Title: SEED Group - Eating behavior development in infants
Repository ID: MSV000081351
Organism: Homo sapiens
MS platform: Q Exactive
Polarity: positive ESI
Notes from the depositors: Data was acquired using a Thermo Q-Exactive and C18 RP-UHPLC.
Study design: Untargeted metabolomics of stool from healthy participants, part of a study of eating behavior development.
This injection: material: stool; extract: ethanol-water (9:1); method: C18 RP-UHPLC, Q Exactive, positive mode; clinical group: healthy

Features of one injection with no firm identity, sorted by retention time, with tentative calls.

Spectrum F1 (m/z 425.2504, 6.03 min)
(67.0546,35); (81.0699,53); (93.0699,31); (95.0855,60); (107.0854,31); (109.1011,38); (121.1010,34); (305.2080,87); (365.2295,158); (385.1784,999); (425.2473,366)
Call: Ion formula C21H38NaO7+; adduct and structure open. This scan alone may not settle the call. Much of the strong signal is not assigned to this ion.

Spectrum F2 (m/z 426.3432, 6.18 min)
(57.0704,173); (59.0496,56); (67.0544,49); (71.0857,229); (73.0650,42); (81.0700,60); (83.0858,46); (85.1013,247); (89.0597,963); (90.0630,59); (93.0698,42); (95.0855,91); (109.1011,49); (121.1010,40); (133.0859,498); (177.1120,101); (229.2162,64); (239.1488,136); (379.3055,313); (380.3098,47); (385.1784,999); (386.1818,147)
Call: Low-mass fragments fit 95.0855 C7H11+, 89.0597 C4H9O2+, 85.1013 C6H13+, 81.0700 C6H9+, 71.0857 C5H11+, 59.0496 C3H7O+, 57.0704 C4H9+. Often a marker: 89.0597 (polyethylene glycol unit); isomers are possible.

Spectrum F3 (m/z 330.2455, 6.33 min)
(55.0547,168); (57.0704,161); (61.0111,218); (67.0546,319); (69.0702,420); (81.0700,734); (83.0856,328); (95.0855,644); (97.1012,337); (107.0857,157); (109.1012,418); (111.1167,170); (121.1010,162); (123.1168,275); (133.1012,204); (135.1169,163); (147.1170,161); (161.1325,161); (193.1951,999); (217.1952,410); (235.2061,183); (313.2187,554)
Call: Neutral losses: NH3 to 313.2187. Ranked ion formulas (unconfirmed): C18H36NO2S+, score 0.69. Top candidate: [M+H]+ of C18H35NO2S. Assuming C18H36NO2S+: fragment formulas: 313.2187 C18H33O2S+, 235.2061 C16H27O+, 217.1952 C16H25+, 193.1951 C14H25+, 161.1325 C12H17+, 147.1170 C11H15+, 135.1169 C10H15+, 123.1168 C9H15+, 111.1167 C8H15+, 109.1012 C8H13+, 107.0857 C8H11+, 97.1012 C7H13+, 95.0855 C7H11+, 83.0856 C6H11+, 81.0700 C6H9+, 69.0702 C5H9+, 67.0546 C5H7+, 61.0111 C2H5S+, 57.0704 C4H9+, 55.0547 C4H7+.

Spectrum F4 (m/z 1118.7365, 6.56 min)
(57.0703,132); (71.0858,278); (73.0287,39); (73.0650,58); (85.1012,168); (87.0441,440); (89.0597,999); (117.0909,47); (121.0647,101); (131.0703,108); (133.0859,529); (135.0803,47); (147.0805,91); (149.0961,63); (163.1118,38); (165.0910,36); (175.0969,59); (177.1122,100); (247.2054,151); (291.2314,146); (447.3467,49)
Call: Low-mass fragments fit 149.0961 C10H13O+, 131.0703 C6H11O3+, 121.0647 C8H9O+, 89.0597 C4H9O2+, 87.0441 C4H7O2+, 85.1012 C6H13+, 73.0650 C4H9O+, 71.0858 C5H11+, 57.0703 C4H9+. Often a marker: 89.0597 (polyethylene glycol unit); isomers are possible.

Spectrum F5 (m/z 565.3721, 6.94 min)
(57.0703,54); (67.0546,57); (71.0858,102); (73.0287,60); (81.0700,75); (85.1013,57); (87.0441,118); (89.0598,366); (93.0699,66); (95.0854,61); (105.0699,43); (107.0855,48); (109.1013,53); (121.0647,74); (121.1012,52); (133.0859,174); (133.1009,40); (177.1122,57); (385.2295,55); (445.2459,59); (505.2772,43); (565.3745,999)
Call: Ranked ion formulas (unconfirmed): C32H53O8+, score 0.76. Assuming C32H53O8+: fragments: 121.0647 C8H9O+, 109.1013 C8H13+, 107.0855 C8H11+, 105.0699 C8H9+, 95.0854 C7H11+, 93.0699 C7H9+, 87.0441 C4H7O2+, 85.1013 C6H13+, 81.0700 C6H9+, 73.0287 C3H5O2+, 71.0858 C5H11+, 67.0546 C5H7+, 57.0703 C4H9+.

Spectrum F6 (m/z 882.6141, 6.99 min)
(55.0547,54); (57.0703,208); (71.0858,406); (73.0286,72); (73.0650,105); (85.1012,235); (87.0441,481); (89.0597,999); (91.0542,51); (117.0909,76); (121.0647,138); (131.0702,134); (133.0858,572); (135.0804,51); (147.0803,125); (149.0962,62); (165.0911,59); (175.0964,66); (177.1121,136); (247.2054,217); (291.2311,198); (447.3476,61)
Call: Low-mass fragments fit 149.0962 C10H13O+, 135.0804 C9H11O+, 131.0702 C6H11O3+, 121.0647 C8H9O+, 117.0909 C6H13O2+, 91.0542 C7H7+, 89.0597 C4H9O2+, 87.0441 C4H7O2+, 85.1012 C6H13+, 73.0650 C4H9O+, 73.0286 C3H5O2+, 71.0858 C5H11+, 57.0703 C4H9+, 55.0547 C4H7+. Often a marker: 89.0597 (polyethylene glycol unit); isomers are possible.

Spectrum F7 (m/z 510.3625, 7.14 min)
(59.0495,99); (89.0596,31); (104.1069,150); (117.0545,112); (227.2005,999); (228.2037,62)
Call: Ion C25H52NO9+, likely [M+NH4]+ of C25H48O9; structure open.
Possible structures for C25H48O9 [M+NH4]+ (probability): 0.28 CCCCCCCCCCCC(=O)OCCOCCOCCOCCOCCOCCC(=O)O; 0.17 CCCCCCCCCCCC(=O)OCCOCCOCCOCCOCCOCC(=O)OC; 0.55 none of these
Fragment ions: 59.0495: C3H7O+; 117.0545: C5H9O3+; 227.2005: C14H27O2+

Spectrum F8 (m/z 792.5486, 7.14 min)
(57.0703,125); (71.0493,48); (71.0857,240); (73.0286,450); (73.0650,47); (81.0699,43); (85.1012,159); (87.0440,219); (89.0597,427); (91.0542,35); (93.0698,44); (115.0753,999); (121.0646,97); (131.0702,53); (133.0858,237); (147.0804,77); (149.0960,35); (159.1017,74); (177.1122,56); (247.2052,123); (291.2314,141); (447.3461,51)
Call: Low-mass fragments fit 159.1017 C8H15O3+, 131.0702 C6H11O3+, 121.0646 C8H9O+, 115.0753 C6H11O2+, 89.0597 C4H9O2+, 87.0440 C4H7O2+, 85.1012 C6H13+, 73.0286 C3H5O2+, 71.0857 C5H11+, 57.0703 C4H9+. Often a marker: 89.0597 (polyethylene glycol unit); isomers are possible.

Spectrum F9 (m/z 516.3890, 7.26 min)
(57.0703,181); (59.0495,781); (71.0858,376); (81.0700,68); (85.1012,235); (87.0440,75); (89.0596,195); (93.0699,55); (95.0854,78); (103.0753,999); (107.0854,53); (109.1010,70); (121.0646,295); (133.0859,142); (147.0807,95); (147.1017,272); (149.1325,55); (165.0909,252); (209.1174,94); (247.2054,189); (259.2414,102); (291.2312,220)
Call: Ranked ion formulas (unconfirmed): C28H54NO7+, score 0.84. Assuming C28H54NO7+: fragment formulas: 259.2414 C19H31+, 247.2054 C17H27O+, 209.1174 C12H17O3+, 165.0909 C10H13O2+, 149.1325 C11H17+, 147.1017 C7H15O3+, 147.0807 C10H11O+, 121.0646 C8H9O+, 109.1010 C8H13+, 107.0854 C8H11+, 103.0753 C5H11O2+, 95.0854 C7H11+, 93.0699 C7H9+, 87.0440 C4H7O2+, 85.1012 C6H13+, 81.0700 C6H9+, 71.0858 C5H11+, 59.0495 C3H7O+, 57.0703 C4H9+.

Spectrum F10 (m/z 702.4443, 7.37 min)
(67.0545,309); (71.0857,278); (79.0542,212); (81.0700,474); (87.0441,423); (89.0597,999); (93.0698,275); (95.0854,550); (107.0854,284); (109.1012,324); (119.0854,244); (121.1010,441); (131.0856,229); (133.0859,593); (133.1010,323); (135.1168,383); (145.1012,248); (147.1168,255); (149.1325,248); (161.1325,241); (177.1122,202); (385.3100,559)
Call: Low-mass fragments fit 161.1325 C12H17+, 149.1325 C11H17+, 147.1168 C11H15+, 145.1012 C11H13+, 135.1168 C10H15+, 131.0856 C10H11+, 119.0854 C9H11+, 109.1012 C8H13+, 107.0854 C8H11+, 95.0854 C7H11+, 93.0698 C7H9+, 89.0597 C4H9O2+, 87.0441 C4H7O2+, 81.0700 C6H9+, 79.0542 C6H7+, 71.0857 C5H11+, 67.0545 C5H7+. Often a marker: 89.0597 (polyethylene glycol unit); isomers are possible. Ranked ion formulas (unconfirmed): C36H64NO12+, score 0.11.

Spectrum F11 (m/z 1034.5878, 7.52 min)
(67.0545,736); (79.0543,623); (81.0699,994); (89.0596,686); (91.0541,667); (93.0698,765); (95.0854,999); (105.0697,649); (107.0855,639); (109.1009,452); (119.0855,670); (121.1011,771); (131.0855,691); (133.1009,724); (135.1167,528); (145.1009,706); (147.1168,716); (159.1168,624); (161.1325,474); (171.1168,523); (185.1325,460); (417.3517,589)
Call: Low-mass fragments fit 171.1168 C13H15+, 161.1325 C12H17+, 159.1168 C12H15+, 147.1168 C11H15+, 145.1009 C11H13+, 135.1167 C10H15+, 131.0855 C10H11+, 119.0855 C9H11+, 109.1009 C8H13+, 107.0855 C8H11+, 105.0697 C8H9+, 95.0854 C7H11+, 93.0698 C7H9+, 91.0541 C7H7+, 89.0596 C4H9O2+, 81.0699 C6H9+, 79.0543 C6H7+, 67.0545 C5H7+. Often a marker: 91.0541 (benzyl or tropylium), 89.0596 (polyethylene glycol unit); isomers are possible.

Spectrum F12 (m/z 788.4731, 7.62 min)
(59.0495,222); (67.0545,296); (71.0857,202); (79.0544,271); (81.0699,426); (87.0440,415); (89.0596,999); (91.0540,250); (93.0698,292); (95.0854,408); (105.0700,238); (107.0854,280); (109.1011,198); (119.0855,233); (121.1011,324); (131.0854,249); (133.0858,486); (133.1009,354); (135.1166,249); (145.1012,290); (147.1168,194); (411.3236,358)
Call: Low-mass fragments fit 147.1168 C11H15+, 145.1012 C11H13+, 135.1166 C10H15+, 131.0854 C10H11+, 119.0855 C9H11+, 109.1011 C8H13+, 107.0854 C8H11+, 105.0700 C8H9+, 95.0854 C7H11+, 93.0698 C7H9+, 91.0540 C7H7+, 89.0596 C4H9O2+, 87.0440 C4H7O2+, 81.0699 C6H9+, 79.0544 C6H7+, 71.0857 C5H11+, 67.0545 C5H7+, 59.0495 C3H7O+. Often a marker: 91.0540 (benzyl or tropylium), 89.0596 (polyethylene glycol unit); isomers are possible.

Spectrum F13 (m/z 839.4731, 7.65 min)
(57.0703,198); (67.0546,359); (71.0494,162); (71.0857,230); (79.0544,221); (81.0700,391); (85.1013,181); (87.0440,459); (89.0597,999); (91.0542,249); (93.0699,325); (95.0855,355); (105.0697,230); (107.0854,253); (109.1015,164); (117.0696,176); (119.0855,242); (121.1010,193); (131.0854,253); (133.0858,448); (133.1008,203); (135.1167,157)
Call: Low-mass fragments fit 135.1167 C10H15+, 131.0854 C10H11+, 119.0855 C9H11+, 117.0696 C9H9+, 109.1015 C8H13+, 107.0854 C8H11+, 105.0697 C8H9+, 95.0855 C7H11+, 93.0699 C7H9+, 91.0542 C7H7+, 89.0597 C4H9O2+, 87.0440 C4H7O2+, 85.1013 C6H13+, 81.0700 C6H9+, 79.0544 C6H7+, 71.0857 C5H11+, 71.0494 C4H7O+, 67.0546 C5H7+, 57.0703 C4H9+. Often a marker: 91.0542 (benzyl or tropylium), 89.0597 (polyethylene glycol unit); isomers are possible.

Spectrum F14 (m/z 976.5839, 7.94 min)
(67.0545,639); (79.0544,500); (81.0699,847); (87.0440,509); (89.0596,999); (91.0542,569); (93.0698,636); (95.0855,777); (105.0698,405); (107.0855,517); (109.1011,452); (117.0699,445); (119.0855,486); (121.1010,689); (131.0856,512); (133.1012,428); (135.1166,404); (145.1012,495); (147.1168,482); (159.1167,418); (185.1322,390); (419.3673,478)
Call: Low-mass fragments fit 159.1167 C12H15+, 147.1168 C11H15+, 145.1012 C11H13+, 135.1166 C10H15+, 131.0856 C10H11+, 119.0855 C9H11+, 117.0699 C9H9+, 109.1011 C8H13+, 107.0855 C8H11+, 105.0698 C8H9+, 95.0855 C7H11+, 93.0698 C7H9+, 91.0542 C7H7+, 89.0596 C4H9O2+, 87.0440 C4H7O2+, 81.0699 C6H9+, 79.0544 C6H7+, 67.0545 C5H7+. Often a marker: 91.0542 (benzyl or tropylium), 89.0596 (polyethylene glycol unit); isomers are possible.

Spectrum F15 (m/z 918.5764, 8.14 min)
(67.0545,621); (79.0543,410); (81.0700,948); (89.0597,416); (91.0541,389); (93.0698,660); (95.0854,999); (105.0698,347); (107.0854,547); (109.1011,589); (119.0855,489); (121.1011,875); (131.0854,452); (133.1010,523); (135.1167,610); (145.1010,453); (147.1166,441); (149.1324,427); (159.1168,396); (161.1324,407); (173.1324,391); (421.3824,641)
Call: Low-mass fragments fit 173.1324 C13H17+, 161.1324 C12H17+, 159.1168 C12H15+, 149.1324 C11H17+, 147.1166 C11H15+, 145.1010 C11H13+, 135.1167 C10H15+, 131.0854 C10H11+, 119.0855 C9H11+, 109.1011 C8H13+, 107.0854 C8H11+, 105.0698 C8H9+, 95.0854 C7H11+, 93.0698 C7H9+, 91.0541 C7H7+, 89.0597 C4H9O2+, 81.0700 C6H9+, 79.0543 C6H7+, 67.0545 C5H7+. Often a marker: 91.0541 (benzyl or tropylium), 89.0597 (polyethylene glycol unit); isomers are possible.

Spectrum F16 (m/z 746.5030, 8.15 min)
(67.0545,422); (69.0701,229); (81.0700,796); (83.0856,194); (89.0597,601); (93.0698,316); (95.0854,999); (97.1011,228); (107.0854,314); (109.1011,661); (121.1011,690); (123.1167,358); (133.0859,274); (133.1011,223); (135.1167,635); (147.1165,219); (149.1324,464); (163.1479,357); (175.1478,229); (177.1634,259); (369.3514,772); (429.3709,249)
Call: Ranked ion formulas (unconfirmed): C39H72NO12+, score 0.57. Assuming C39H72NO12+: main product ions: 429.3709 C29H49O2+, 369.3514 C27H45+, 177.1634 C13H21+, 175.1478 C13H19+, 163.1479 C12H19+, 149.1324 C11H17+, 147.1165 C11H15+, 135.1167 C10H15+, 123.1167 C9H15+, 109.1011 C8H13+, 107.0854 C8H11+, 97.1011 C7H13+, 95.0854 C7H11+, 93.0698 C7H9+, 89.0597 C4H9O2+, 83.0856 C6H11+, 81.0700 C6H9+, 69.0701 C5H9+, 67.0545 C5H7+.

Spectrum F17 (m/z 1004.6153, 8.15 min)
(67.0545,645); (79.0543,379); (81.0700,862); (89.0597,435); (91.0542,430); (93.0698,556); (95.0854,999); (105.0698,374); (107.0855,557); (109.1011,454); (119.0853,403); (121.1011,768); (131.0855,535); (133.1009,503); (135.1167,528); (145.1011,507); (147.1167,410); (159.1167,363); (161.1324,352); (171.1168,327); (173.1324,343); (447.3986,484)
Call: Low-mass fragments fit 173.1324 C13H17+, 171.1168 C13H15+, 161.1324 C12H17+, 159.1167 C12H15+, 147.1167 C11H15+, 145.1011 C11H13+, 135.1167 C10H15+, 131.0855 C10H11+, 119.0853 C9H11+, 109.1011 C8H13+, 107.0855 C8H11+, 105.0698 C8H9+, 95.0854 C7H11+, 93.0698 C7H9+, 91.0542 C7H7+, 89.0597 C4H9O2+, 81.0700 C6H9+, 79.0543 C6H7+, 67.0545 C5H7+. Often a marker: 91.0542 (benzyl or tropylium), 89.0597 (polyethylene glycol unit); isomers are possible.

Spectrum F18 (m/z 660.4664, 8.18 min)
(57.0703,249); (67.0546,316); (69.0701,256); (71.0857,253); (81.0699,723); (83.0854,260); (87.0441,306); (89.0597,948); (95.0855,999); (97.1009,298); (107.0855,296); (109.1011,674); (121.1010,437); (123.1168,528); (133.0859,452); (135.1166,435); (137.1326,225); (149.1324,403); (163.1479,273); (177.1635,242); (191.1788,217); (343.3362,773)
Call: Tentative composition C35H66NO10+. This ion alone may not settle the call.
Fragment ions: 57.0703: C4H9+; 67.0546: C5H7+; 69.0701: C5H9+; 71.0857: C5H11+; 81.0699: C6H9+; 83.0854: C6H11+; 87.0441: C4H7O2+; 95.0855: C7H11+; 97.1009: C7H13+; 107.0855: C8H11+; 109.1011: C8H13+; 123.1168: C9H15+; 135.1166: C10H15+; 137.1326: C10H17+; 149.1324: C11H17+; 163.1479: C12H19+; 177.1635: C13H21+; 191.1788: C14H23+; 343.3362: C25H43+

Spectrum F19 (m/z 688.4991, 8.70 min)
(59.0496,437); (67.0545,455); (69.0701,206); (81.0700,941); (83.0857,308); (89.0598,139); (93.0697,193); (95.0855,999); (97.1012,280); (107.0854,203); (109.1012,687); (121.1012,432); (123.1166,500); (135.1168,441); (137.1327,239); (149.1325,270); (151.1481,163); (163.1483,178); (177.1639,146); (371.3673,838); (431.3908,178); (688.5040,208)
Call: Tentative composition C37H70NO10+. This ion alone may not settle the call.
Fragment ions: 59.0496: C3H7O+; 67.0545: C5H7+; 69.0701: C5H9+; 81.0700: C6H9+; 83.0857: C6H11+; 93.0697: C7H9+; 95.0855: C7H11+; 97.1012: C7H13+; 107.0854: C8H11+; 109.1012: C8H13+; 123.1166: C9H15+; 135.1168: C10H15+; 137.1327: C10H17+; 149.1325: C11H17+; 151.1481: C11H19+; 163.1483: C12H19+; 177.1639: C13H21+; 371.3673: C27H47+; 688.5040: C37H70NO10+ precursor

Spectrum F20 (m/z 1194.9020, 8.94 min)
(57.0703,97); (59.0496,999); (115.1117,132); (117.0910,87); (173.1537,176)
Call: Low-mass fragments fit 173.1537 C10H21O2+, 117.0910 C6H13O2+, 115.1117 C7H15O+, 59.0496 C3H7O+, 57.0703 C4H9+.

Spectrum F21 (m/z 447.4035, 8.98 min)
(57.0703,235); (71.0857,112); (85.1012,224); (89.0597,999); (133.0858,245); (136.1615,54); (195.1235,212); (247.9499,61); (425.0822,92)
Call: Tentatively 2-[2-[2-(2-octadecoxyethoxy)ethoxy]ethoxy]ethanol, CCCCCCCCCCCCCCCCCCOCCOCCOCCOCCO or a related isomer (C26H54O5, [M+H]+). Likely class: Organooxygen compounds.
Possible structures for C26H54O5 [M+H]+ (probability): 0.52 2-[2-[2-(2-octadecoxyethoxy)ethoxy]ethoxy]ethanol, CCCCCCCCCCCCCCCCCCOCCOCCOCCOCCO; 0.48 none of these
Fragment ions: 57.0703: C4H9+; 71.0857: C5H11+; 85.1012: C6H13+; 195.1235: C8H19O5+

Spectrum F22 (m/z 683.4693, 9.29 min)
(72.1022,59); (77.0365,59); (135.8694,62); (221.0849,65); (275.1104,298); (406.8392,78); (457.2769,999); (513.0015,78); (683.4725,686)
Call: Ranked ion formulas (unconfirmed): C36H68NaO10+, score 0.23.
